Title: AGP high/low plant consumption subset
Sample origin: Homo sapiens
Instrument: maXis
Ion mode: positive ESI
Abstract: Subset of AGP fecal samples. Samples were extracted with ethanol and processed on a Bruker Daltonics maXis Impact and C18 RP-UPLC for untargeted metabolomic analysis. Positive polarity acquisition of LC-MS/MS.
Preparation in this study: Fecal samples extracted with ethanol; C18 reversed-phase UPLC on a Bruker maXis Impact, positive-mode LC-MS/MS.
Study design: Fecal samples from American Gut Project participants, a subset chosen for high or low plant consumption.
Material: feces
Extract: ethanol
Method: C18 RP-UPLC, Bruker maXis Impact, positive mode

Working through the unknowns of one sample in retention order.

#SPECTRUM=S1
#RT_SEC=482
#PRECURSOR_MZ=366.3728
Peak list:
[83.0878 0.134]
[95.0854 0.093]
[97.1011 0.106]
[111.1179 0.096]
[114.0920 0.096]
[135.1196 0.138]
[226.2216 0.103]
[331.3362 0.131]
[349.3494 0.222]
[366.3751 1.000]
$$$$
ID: Best ion formula, uncertain: C24H48NO+.

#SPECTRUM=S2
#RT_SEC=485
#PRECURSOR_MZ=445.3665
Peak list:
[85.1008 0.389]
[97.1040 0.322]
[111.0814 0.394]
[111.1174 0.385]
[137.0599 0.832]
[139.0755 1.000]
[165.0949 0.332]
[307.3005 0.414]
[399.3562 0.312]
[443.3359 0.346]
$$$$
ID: Best ion formula, uncertain: C29H49O3+. A better scan would help confirm this.

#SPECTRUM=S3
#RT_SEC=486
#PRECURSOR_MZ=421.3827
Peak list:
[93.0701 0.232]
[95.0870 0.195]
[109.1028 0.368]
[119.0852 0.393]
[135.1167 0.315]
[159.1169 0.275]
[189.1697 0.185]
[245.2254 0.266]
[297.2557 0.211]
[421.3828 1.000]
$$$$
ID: Best ion formula, uncertain: C31H49+.
